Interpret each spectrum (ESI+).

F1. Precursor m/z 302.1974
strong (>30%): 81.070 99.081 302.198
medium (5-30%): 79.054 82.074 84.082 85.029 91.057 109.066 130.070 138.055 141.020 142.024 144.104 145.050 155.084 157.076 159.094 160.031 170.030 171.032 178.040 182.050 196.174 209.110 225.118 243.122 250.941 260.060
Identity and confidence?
Tentative composition C15H28NO5+. Eluted at 2.7 min.
Peak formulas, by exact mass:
- 79.054 = C6H7+
- 81.070 = C6H9+
- 84.082 = C5H10N+
- 85.029 = C4H5O2+
- 99.081 = C6H11O+
- 109.066 = C7H9O+
- 138.055 = C7H8NO2+
- 141.020 = C6H5O4+
- 144.104 = C7H14NO2+
- 145.050 = C6H9O4+
- 302.198 = precursor

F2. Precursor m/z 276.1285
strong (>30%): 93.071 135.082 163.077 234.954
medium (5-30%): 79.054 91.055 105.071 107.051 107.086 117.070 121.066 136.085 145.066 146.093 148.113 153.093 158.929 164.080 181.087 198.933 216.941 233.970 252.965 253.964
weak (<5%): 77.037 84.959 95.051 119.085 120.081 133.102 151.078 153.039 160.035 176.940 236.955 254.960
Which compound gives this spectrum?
Small ions: 117.070 C9H9+, 107.086 C8H11+, 105.071 C8H9+, 93.071 C7H9+, 91.055 C7H7+, 79.054 C6H7+. No confident formula. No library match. Eluted at 2.8 min.

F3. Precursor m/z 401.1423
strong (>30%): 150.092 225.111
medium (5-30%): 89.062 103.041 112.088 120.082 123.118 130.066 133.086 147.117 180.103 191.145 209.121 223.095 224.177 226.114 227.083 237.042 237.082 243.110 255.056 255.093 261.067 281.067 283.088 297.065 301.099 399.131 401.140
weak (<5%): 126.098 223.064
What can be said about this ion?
Mass differences fit C6H8O6 to 225.111. Small ions: 130.066 C9H8N+, 123.118 C9H15+, 120.082 C8H10N+. No confident formula. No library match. Eluted at 2.8 min.

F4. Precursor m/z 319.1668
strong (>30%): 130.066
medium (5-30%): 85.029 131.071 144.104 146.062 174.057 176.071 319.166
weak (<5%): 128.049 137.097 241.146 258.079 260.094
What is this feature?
[M+H]+ of C17H22N2O4; best candidate, uncertain: C[N+](C)(C)CC(CC(=O)[O-])OC(=O)Cc1c[nH]c2ccccc12. Eluted at 2.9 min.
Peak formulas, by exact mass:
- 85.029 = C4H5O2+
- 130.066 = C9H8N+
- 146.062 = C9H8NO+
- 174.057 = C10H8NO2+
- 176.071 = C10H10NO2+
- 319.166 = precursor
Ranked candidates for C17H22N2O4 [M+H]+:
- C[N+](C)(C)CC(CC(=O)[O-])OC(=O)Cc1c[nH]c2ccccc12: 0.61
- not listed: 0.39

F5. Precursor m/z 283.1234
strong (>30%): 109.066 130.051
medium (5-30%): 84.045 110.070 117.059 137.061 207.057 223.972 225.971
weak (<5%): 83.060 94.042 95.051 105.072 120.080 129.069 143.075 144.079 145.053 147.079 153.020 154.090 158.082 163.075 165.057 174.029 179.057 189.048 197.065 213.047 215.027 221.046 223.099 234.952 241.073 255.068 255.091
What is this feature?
Small ions: 84.045 C4H6NO+. No confident formula. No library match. Eluted at 2.9 min.

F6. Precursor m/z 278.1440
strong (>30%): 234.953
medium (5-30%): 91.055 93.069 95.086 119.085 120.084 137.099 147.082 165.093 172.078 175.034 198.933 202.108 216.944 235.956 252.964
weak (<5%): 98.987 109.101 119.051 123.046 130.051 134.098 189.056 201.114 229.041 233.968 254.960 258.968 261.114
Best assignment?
Tentative composition C12H24NO4S+. This scan alone may not settle the call. Some main peaks are unassigned, so the spectrum may be mixed. Eluted at 3.0 min.

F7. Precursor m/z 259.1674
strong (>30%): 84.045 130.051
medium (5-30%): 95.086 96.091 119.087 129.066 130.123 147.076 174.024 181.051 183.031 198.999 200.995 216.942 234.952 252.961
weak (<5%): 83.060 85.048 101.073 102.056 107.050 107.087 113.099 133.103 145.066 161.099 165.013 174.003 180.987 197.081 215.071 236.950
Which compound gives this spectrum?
Likely Gln-C7:0, CCCCCCC(=O)NC(CCC(N)=O)C(=O)O or a close isomer (C12H22N2O4, [M+H]+). Eluted at 3.3 min.
Peak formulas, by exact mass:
- 83.060 = C4H7N2+
- 84.045 = C4H6NO+
- 95.086 = C7H11+
- 102.056 = C4H8NO2+
- 107.050 = C7H7O+
- 107.087 = C8H11+
- 119.087 = C9H11+
- 129.066 = C5H9N2O2+
- 130.051 = C5H8NO3+
- 130.123 = C7H16NO+
- 147.076 = C5H11N2O3+
- 161.099 = C11H13O+
Ranked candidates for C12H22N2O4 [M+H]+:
- Gln-C7:0, CCCCCCC(=O)NC(CCC(N)=O)C(=O)O: 0.19
- 4-methylhexanoylglutamine, CCC(C)CCC(=O)NC(CCC(N)=O)C(=O)O: 0.14
- CC(C)CCCC(=O)NC(CCC(N)=O)C(=O)O (in silico): 0.05
- not listed: 0.62

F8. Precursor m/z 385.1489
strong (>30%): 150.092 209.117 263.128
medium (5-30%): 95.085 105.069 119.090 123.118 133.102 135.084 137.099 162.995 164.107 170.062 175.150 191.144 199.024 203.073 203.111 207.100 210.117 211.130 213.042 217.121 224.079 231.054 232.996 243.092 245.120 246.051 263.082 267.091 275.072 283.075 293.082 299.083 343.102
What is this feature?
Tentative composition C16H26NaO9+. This scan alone may not settle the call. Eluted at 3.4 min.
Peak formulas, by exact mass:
- 123.118 = C9H15+
- 133.102 = C10H13+
- 175.150 = C13H19+
- 191.144 = C13H19O+
- 199.024 = C6H8NaO6+
- 203.073 = C12H11O3+
- 207.100 = C10H16NaO3+
- 209.117 = C10H18NaO3+
- 213.042 = C9H9O6+
- 217.121 = C12H18NaO2+
- 245.120 = C15H17O3+
- 343.102 = C13H20NaO9+

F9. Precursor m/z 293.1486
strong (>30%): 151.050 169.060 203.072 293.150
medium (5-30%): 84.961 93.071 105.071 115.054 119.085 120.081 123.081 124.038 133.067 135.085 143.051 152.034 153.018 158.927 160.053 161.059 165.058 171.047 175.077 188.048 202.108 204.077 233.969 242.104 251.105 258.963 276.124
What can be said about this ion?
Likely the lipid FA 8:1 amide of glutamine (C13H22N2O4, [M+Na]+). Eluted at 3.5 min.
Peak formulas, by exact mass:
- 93.071 = C7H9+
- 105.071 = C8H9+
- 115.054 = C9H7+
- 120.081 = C8H10N+
- 123.081 = C8H11O+
- 124.038 = C4H7NNaO2+
- 133.067 = C9H9O+
- 143.051 = C10H7O+
- 151.050 = C5H8N2NaO2+
- 152.034 = C5H7NNaO3+
- 153.018 = C7H5O4+
- 160.053 = C10H8O2+•
- 161.059 = C8H10NaO2+
- 169.060 = C5H10N2NaO3+
- 175.077 = C11H11O2+
- 276.124 = C13H19NNaO4+
- 293.150 = precursor

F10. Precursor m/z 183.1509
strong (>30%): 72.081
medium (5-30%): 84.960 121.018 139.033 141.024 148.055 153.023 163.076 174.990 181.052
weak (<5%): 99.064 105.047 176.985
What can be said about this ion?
Tentative composition C10H19N2O+. This scan alone may not settle the call. Eluted at 3.7 min.
Peak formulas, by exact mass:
- 72.081 = C4H10N+

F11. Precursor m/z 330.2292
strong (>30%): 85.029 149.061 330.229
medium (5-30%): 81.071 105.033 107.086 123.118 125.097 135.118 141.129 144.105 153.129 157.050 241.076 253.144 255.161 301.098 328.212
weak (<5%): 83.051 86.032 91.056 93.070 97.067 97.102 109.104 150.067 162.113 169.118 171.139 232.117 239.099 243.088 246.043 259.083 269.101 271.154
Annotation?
Composition C17H32NO5+; not identified further. This scan alone may not settle the call. Eluted at 3.7 min.
Peak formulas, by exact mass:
- 81.071 = C6H9+
- 83.051 = C5H7O+
- 85.029 = C4H5O2+
- 105.033 = C7H5O+
- 107.086 = C8H11+
- 123.118 = C9H15+
- 125.097 = C8H13O+
- 135.118 = C10H15+
- 141.129 = C9H17O+
- 149.061 = C9H9O2+
- 153.129 = C10H17O+
- 157.050 = C7H9O4+
- 253.144 = C14H21O4+
- 255.161 = C14H23O4+
- 330.229 = precursor

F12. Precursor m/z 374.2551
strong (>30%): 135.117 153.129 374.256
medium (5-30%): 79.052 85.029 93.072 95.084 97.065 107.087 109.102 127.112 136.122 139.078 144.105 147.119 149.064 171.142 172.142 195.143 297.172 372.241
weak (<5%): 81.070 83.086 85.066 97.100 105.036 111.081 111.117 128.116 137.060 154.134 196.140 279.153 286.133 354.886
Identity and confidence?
Tentative composition C19H36NO6+. Eluted at 3.8 min.
Peak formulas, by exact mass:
- 81.070 = C6H9+
- 83.086 = C6H11+
- 85.029 = C4H5O2+
- 85.066 = C5H9O+
- 97.065 = C6H9O+
- 107.087 = C8H11+
- 109.102 = C8H13+
- 111.081 = C7H11O+
- 111.117 = C8H15+
- 127.112 = C8H15O+
- 135.117 = C10H15+
- 137.060 = C8H9O2+
- 147.119 = C11H15+
- 153.129 = C10H17O+
- 297.172 = C16H25O5+
- 374.256 = precursor

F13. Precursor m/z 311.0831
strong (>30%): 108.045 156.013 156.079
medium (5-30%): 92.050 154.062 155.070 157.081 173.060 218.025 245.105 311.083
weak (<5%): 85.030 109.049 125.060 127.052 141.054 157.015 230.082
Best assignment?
[M+H]+ of C12H14N4O4S, probably Sulfadimethoxine, COc1cc(NS(=O)(=O)c2ccc(N)cc2)nc(OC)n1. Eluted at 3.8 min.
Peak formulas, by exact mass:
- 92.050 = C6H6N+ from *c1ccc(N)cc1
- 108.045 = C6H6NO+
- 127.052 = C5H7N2O2+
- 154.062 = C6H8N3O2+ from *Nc1cc(OC)nc(OC)n1
- 156.013 = C6H6NO2S+ from *S(=O)(=O)c1ccc(N)cc1
- 156.079 = C6H10N3O2+ from *Nc1cc(OC)nc(OC)n1
- 218.025 = C6H8N3O4S+ from *S(=O)(=O)Nc1cc(OC)nc(OC)n1
- 245.105 = C12H13N4O2+
- 311.083 = precursor
Ranked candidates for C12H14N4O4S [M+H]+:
- Sulfadimethoxine, COc1cc(NS(=O)(=O)c2ccc(N)cc2)nc(OC)n1: 0.79
- sulphamoprine, COc1cc(OC)nc(NS(=O)(=O)c2ccc(N)cc2)n1: 0.09
- Sulfadoxine, COc1ncnc(NS(=O)(=O)c2ccc(N)cc2)c1OC: 0.05
- not listed: 0.07

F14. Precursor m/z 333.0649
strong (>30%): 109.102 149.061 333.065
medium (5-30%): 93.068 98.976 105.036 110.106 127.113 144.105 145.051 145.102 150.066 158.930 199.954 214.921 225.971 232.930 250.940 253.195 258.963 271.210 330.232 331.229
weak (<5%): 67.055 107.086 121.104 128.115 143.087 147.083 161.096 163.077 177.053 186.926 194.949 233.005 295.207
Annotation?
Reads as inorganic or metal-containing ion. This scan alone may not settle the call. Eluted at 3.8 min.

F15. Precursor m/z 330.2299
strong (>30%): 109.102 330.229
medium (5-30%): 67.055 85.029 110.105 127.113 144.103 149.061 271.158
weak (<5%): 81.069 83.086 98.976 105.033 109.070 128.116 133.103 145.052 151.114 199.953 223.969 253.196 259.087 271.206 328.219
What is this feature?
Likely formula C17H31NO5 ([M+H]+, ion C17H32NO5+). Eluted at 3.8 min.
Peak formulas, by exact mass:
- 67.055 = C5H7+
- 85.029 = C4H5O2+
- 109.102 = C8H13+
- 127.113 = C8H15O+
- 144.103 = C7H14NO2+
- 149.061 = C9H9O2+
- 271.158 = C14H23O5+
- 330.229 = precursor

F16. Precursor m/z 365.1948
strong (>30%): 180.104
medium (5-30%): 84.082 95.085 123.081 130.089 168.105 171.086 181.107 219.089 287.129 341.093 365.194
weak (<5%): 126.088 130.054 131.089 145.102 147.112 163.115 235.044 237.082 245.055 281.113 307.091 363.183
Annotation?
Likely formula C16H32N2O3S2 ([M+H]+, ion C16H33N2O3S2+). This scan alone may not settle the call. Eluted at 3.8 min.
Peak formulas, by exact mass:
- 84.082 = C5H10N+
- 95.085 = C7H11+
- 123.081 = C8H11O+
- 131.089 = C7H15S+
- 171.086 = C9H15OS+
- 180.104 = C10H14NO2+
- 219.089 = C10H19OS2+
- 287.129 = C13H23N2OS2+
- 365.194 = precursor
Ranked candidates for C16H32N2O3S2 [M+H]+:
- CSCCC(CCCCC(=O)NCCCCC(N)C(=O)O)SC (in silico): 0.13
- not listed: 0.87

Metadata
Sample origin: Homo sapiens
Acquired on: impact
Study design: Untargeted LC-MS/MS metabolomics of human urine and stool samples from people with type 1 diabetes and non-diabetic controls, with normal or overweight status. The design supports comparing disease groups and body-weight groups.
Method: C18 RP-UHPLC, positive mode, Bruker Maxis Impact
Clinical group: type 1 diabetes
Material: Urine
Dataset: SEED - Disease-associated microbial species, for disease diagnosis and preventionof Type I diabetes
